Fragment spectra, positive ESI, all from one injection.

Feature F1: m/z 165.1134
(59.061;75) "C2H7N2+";(83.061;140) "C4H7N2+";
(107.049;26);(107.060;206) "C6H7N2+";
(107.934;21);(120.081;999);
(124.087;654) "C6H10N3+";(125.071;36);
(125.082;23);(144.926;21);
(148.087;311) "C8H10N3+";(165.113;147) "C8H13N4+ (precursor)"
Identity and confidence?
Ion formula C8H13N4+; adduct and structure open. Estimated probability 1.00. Elutes at 10.6 min.

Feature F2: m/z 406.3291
(167.028;63);(360.322;916) "C22H43NNaO+";
(361.328;245);(383.673;75);
(406.328;999) "C23H45NNaO3+ (precursor)"
Which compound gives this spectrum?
Best ion formula, uncertain: C23H45NNaO3+. Estimated probability 0.71. Elutes at 10.8 min.
Structure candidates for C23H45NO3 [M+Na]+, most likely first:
- 11-(dodecanoylamino)undecanoic acid, CCCCCCCCCCCC(=O)NCCCCCCCCCCC(=O)O, p=0.10
- Serinolamide A, CCCCCCCCCCCCCC=CCCC(=O)N(C)C(CO)COC, p=0.04
- not listed, p=0.86

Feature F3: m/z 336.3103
(57.070;214) "C4H9+";(59.085;42) "C4H11+";
(71.086;262) "C5H11+";(85.101;98) "C6H13+";
(89.060;999);(90.977;196);
(133.086;233);(151.097;432) "C6H15O4+";
(158.964;71);(247.040;68);
(287.817;52)
Which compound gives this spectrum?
[M+NH4]+ of C18H38O4; a weak lead is Triethylene Glycol Monododecyl Ether, CCCCCCCCCCCCOCCOCCOCCO or something close to it. Likely class: Organooxygen compounds. Estimated probability 0.51. Elutes at 10.7 min.
Structure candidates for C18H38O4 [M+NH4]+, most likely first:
- Triethylene Glycol Monododecyl Ether, CCCCCCCCCCCCOCCOCCOCCO, p=0.51
- 2-[2-[2-(10-methylundecoxy)ethoxy]ethoxy]ethanol, CC(C)CCCCCCCCCOCCOCCOCCO, p=0.03
- not listed, p=0.46

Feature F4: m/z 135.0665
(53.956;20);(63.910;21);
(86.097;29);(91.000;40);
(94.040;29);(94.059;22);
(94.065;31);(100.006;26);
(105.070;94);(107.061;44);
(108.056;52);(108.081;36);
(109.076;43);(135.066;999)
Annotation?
Best ion formula, uncertain: C6H7N4+. Elutes at 10.5 min.

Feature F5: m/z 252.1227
(57.900;20);(141.165;26);
(158.977;29);(184.889;41);
(196.060;779) "C9H10NO4+";(210.076;44) "C10H12NO4+";
(224.092;894) "C11H14NO4+";(225.095;46);
(252.123;999) "C13H18NO4+ (precursor)"
Annotation?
[M+H]+ of C13H17NO4, probably CCOC(=O)c1cc(C(=O)OCC)c(C)nc1C. Estimated probability 0.73. Elutes at 10.4 min.
Structure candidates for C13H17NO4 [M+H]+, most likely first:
- CCOC(=O)c1cc(C(=O)OCC)c(C)nc1C, p=0.73
- not listed, p=0.27

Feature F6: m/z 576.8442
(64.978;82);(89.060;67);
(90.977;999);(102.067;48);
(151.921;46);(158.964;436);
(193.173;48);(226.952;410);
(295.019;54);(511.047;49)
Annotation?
Reads as inorganic or metal-containing ion. Estimated probability 0.80. Elutes at 10.3 min.

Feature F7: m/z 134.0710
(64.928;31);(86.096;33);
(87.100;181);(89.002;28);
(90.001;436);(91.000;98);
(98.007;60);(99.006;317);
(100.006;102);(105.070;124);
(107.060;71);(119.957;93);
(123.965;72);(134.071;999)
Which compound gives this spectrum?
Best ion formula, uncertain: C7H8N3+. This spectrum alone may not be enough to confirm it. Elutes at 10.2 min.

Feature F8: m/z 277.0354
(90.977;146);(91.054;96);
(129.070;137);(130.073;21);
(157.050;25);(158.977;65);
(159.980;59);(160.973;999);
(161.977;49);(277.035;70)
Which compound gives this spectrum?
Reads as inorganic or metal-containing ion. Estimated probability 0.80. Elutes at 10.2 min.

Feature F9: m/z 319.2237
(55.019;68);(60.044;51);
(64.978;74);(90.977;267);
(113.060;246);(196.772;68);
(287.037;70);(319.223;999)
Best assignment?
Unknown. Elutes at 10.4 min.

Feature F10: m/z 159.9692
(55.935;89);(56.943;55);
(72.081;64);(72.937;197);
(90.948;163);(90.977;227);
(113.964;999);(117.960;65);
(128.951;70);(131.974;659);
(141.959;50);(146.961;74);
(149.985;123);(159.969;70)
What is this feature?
Reads as inorganic or metal-containing ion. Estimated probability 0.80. Elutes at 10.1 min.

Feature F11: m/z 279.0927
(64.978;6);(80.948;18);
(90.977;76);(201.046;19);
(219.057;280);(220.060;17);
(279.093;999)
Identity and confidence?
Ion formula C18H16OP+; adduct and structure open. Elutes at 10.3 min.

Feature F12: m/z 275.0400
(70.065;32);(88.076;89);
(91.054;89) "C7H7+";(106.086;74);
(129.070;124) "C10H9+";(158.976;999) "C7H5Cl2+";
(159.980;31);(256.264;52);
(275.039;85) "C16H13Cl2+ (precursor)"
Which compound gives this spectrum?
Best ion formula, uncertain: C16H13Cl2+. Estimated probability 0.80. Elutes at 10.2 min.

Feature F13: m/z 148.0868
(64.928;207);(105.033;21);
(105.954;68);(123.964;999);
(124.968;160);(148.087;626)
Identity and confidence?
Best ion formula, uncertain: C8H10N3+. This spectrum alone may not be enough to confirm it. Much of the strong signal is not assigned to this ion. Elutes at 10.3 min.

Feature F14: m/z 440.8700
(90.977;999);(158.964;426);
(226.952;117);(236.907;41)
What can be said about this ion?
Reads as inorganic or metal-containing ion. Estimated probability 0.80. Elutes at 10.3 min.

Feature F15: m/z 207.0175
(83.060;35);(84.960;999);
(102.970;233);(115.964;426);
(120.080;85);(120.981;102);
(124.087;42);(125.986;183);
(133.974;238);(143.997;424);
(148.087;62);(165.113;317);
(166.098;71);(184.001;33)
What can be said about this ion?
Reads as inorganic or metal-containing ion. This scan alone may not settle the call. Estimated probability 0.78. Elutes at 10.3 min.

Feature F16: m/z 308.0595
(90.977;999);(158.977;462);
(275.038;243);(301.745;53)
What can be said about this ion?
Reads as inorganic or metal-containing ion. Estimated probability 0.65. Elutes at 10.3 min.

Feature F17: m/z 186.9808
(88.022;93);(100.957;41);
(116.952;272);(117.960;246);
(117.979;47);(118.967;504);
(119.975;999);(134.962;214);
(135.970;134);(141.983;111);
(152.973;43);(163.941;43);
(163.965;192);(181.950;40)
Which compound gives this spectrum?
Reads as inorganic or metal-containing ion. Estimated probability 0.80. Elutes at 10.3 min.

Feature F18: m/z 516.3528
(71.086;273) "C5H11+";(85.101;203) "C6H13+";
(87.044;566) "C4H7O2+";(89.060;210);
(103.039;999) "C4H7O3+";(121.065;286) "C8H9O+";
(131.070;365) "C6H11O3+";(133.086;181);
(135.081;200) "C9H11O+";(165.091;269) "C10H13O2+";
(241.143;282) "C13H21O4+";(247.206;129) "C17H27O+";
(291.231;130) "C19H31O2+";(373.186;249) "C18H29O8+"
Which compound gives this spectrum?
[M+NH4]+ of C27H46O8; a weak lead is CCCCCCCCCc1ccc(OCCOCCOCCOCCOCCOCC(=O)O)cc1 or something close to it. Estimated probability 0.52. Elutes at 10.6 min.
Structure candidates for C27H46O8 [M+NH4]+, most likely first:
- CCCCCCCCCc1ccc(OCCOCCOCCOCCOCCOCC(=O)O)cc1, p=0.28
- CCC(C)CCC(CC)c1ccc(OCCOCCOCCOCCOCCOCC(=O)O)cc1, p=0.08
- not listed, p=0.64

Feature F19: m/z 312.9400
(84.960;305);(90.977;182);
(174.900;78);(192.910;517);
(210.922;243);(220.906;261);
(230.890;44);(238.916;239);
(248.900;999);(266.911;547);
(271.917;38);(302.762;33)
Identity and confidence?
Reads as inorganic or metal-containing ion. Estimated probability 0.80. Elutes at 10.2 min.

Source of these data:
Mass spectrometer: Q Exactive
Study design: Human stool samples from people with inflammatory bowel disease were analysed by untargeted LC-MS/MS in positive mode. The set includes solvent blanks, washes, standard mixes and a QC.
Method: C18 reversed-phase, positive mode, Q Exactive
Run type: blank
Title: SEED - Hyperbaric
Keywords: stool
